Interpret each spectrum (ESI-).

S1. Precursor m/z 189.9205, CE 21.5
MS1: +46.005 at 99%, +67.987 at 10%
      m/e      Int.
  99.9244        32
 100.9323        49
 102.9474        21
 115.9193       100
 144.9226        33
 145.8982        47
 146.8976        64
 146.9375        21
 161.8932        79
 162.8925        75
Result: Reads as inorganic or metal-containing ion. Eluted at 679 s.

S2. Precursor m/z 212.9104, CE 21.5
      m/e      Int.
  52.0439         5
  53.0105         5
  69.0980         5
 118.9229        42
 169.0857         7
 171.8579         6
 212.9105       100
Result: Reads as inorganic or metal-containing ion. A better scan would help confirm this. Eluted at 679 s.

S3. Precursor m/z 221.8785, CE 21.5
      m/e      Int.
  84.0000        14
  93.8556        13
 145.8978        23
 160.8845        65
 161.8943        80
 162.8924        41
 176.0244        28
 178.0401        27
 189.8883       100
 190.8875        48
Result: Reads as inorganic or metal-containing ion. Eluted at 679 s.

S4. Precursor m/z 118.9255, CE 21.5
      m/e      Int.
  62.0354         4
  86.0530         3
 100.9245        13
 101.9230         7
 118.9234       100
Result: Reads as inorganic or metal-containing ion. The spectrum may be mixed. Eluted at 680 s.

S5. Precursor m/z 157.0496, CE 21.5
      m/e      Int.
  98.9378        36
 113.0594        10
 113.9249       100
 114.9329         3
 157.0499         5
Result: Reads as inorganic or metal-containing ion. The spectrum may be mixed. Eluted at 680 s.

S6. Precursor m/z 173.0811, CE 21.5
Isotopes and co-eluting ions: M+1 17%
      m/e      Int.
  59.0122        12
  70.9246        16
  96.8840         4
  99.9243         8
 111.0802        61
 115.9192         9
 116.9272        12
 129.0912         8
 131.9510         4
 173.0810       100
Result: Reads as inorganic or metal-containing ion. A better scan would help confirm this. Eluted at 681 s.

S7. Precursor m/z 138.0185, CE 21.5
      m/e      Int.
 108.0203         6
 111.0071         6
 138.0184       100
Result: Reads as inorganic or metal-containing ion. A better scan would help confirm this. Eluted at 681 s.

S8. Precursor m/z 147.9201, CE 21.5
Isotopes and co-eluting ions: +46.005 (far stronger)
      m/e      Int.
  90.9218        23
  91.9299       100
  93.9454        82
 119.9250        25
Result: Reads as inorganic or metal-containing ion. A better scan would help confirm this. Eluted at 681 s.

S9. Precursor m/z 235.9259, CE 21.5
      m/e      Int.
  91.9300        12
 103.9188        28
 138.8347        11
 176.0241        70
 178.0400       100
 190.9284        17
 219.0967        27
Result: Reads as inorganic or metal-containing ion. A better scan would help confirm this. The spectrum may be mixed. Eluted at 681 s.

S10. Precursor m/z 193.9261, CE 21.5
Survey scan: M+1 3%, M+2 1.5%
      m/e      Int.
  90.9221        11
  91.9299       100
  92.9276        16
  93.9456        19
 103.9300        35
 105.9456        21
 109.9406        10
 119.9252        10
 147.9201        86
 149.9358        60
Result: Reads as inorganic or metal-containing ion. Eluted at 682 s.

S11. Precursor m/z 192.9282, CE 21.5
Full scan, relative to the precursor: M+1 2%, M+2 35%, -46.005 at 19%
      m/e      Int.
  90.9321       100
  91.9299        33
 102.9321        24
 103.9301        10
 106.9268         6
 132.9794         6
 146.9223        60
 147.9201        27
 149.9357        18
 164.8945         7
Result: Reads as inorganic or metal-containing ion. Eluted at 682 s.

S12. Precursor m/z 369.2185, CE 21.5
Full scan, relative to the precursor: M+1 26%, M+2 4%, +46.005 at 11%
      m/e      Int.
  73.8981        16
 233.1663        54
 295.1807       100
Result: Ion formula probably C22H29N2O3-. Eluted at 682 s.
Annotated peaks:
295.1807 = C19H23N2O- loss of C3H6O2
233.1663 = C14H21N2O-

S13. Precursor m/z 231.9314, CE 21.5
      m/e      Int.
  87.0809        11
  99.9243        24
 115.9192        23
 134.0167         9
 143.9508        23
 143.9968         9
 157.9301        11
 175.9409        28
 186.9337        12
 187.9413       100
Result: Reads as inorganic or metal-containing ion. Eluted at 682 s.

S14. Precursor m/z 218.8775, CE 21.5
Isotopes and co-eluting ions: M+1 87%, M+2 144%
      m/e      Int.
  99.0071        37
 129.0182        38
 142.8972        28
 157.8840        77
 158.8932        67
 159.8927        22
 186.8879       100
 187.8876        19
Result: Reads as inorganic or metal-containing ion. Eluted at 683 s.

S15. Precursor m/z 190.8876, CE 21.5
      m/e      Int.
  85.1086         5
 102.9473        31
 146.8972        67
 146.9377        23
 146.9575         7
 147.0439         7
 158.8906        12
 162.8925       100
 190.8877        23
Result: Reads as inorganic or metal-containing ion. Eluted at 683 s.

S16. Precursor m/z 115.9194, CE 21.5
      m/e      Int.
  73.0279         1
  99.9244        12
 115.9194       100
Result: Reads as inorganic or metal-containing ion. A better scan would help confirm this. Eluted at 683 s.

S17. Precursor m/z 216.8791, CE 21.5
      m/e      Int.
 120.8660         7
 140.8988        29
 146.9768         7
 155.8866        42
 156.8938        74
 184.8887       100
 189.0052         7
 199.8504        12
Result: Reads as inorganic or metal-containing ion. Eluted at 683 s.

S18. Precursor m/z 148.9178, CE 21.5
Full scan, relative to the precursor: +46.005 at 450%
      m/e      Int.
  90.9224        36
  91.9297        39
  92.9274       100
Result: Reads as inorganic or metal-containing ion. Eluted at 684 s.

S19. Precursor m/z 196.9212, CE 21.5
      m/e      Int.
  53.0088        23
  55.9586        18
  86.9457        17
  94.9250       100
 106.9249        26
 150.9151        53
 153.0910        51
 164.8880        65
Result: Reads as inorganic or metal-containing ion. Eluted at 684 s.

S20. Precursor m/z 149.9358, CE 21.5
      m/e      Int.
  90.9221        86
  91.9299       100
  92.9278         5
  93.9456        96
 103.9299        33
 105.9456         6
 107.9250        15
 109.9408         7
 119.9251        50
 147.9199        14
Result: Reads as inorganic or metal-containing ion. Eluted at 684 s.

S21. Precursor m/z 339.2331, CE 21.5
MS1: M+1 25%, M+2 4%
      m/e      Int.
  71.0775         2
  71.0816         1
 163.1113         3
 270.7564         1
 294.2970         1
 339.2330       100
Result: Ion formula probably C23H31O2-. Eluted at 684 s.

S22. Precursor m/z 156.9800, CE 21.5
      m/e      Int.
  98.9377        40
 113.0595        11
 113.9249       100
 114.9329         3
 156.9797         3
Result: Reads as inorganic or metal-containing ion. Eluted at 684 s.

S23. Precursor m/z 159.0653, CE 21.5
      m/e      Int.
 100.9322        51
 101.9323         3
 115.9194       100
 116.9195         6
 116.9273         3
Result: Reads as inorganic or metal-containing ion. The spectrum may be mixed. Eluted at 684 s.

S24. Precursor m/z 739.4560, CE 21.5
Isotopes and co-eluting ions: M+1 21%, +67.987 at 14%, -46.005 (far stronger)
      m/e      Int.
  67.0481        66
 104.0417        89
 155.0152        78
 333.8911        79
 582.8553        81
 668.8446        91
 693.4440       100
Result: The ion is C40H68O10P-. A better scan would help confirm this. Much of the strong signal is not assigned to this ion. Eluted at 685 s.

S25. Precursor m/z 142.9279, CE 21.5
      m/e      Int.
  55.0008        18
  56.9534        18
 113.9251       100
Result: Reads as inorganic or metal-containing ion. A better scan would help confirm this. The spectrum may be mixed. Eluted at 685 s.

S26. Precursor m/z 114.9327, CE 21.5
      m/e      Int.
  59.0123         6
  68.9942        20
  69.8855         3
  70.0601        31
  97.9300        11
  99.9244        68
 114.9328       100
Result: Reads as inorganic or metal-containing ion. A better scan would help confirm this. Eluted at 686 s.

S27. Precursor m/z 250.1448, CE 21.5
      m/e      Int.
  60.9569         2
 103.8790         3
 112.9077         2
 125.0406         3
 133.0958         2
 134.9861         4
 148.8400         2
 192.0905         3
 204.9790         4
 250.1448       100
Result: Reads as inorganic or metal-containing ion. A better scan would help confirm this. Eluted at 686 s.

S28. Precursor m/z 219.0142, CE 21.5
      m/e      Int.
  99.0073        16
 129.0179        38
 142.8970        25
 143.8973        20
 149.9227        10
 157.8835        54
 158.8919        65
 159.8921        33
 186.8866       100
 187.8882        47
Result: Reads as inorganic or metal-containing ion. Eluted at 686 s.

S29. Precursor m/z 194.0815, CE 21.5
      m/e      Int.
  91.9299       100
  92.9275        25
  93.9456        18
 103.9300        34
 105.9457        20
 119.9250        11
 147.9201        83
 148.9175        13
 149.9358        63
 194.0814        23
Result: Reads as inorganic or metal-containing ion. The spectrum may be mixed. Eluted at 686 s.

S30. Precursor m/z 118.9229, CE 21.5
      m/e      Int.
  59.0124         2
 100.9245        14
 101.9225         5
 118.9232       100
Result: Reads as inorganic or metal-containing ion. A better scan would help confirm this. The spectrum may be mixed. Eluted at 687 s.

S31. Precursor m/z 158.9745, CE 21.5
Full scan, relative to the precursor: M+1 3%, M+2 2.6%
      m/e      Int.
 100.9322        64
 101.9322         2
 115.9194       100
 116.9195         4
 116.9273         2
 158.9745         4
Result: Reads as inorganic or metal-containing ion. Eluted at 688 s.

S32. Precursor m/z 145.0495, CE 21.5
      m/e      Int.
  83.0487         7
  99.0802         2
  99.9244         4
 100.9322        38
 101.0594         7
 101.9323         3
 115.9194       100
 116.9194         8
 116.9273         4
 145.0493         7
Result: Reads as inorganic or metal-containing ion. The spectrum may be mixed. Eluted at 688 s.

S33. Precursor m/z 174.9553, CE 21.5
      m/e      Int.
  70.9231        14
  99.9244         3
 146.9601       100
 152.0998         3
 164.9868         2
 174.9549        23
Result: Reads as inorganic or metal-containing ion. A better scan would help confirm this. Eluted at 688 s.

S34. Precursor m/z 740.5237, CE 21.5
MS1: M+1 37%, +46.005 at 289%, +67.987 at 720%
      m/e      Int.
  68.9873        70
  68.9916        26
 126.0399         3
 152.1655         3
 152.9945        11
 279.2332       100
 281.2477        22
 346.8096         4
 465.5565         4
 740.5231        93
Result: Ion C41H75NO8P-, likely [M-H]- of C41H76NO8P; structure open. Eluted at 688 s.
Annotated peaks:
740.5231 = C41H75NO8P- (precursor)
281.2477 = C18H33O2-
279.2332 = C18H31O2-

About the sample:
Sample origin: Solanum lycopersicum
MS platform: Thermo Q Exactive Plus Orbitrap
Sample: treatment: hypoxia (48 h waterlogging); strain: Moneymaker; extract: isopropanol/chloroform/methanol lipid extraction; material: roots; method: C30 reversed phase, negative mode; chromatography: Reversed phase; Thermo Accucore C30 (150 x 2.1mm,2.6um)
Dataset: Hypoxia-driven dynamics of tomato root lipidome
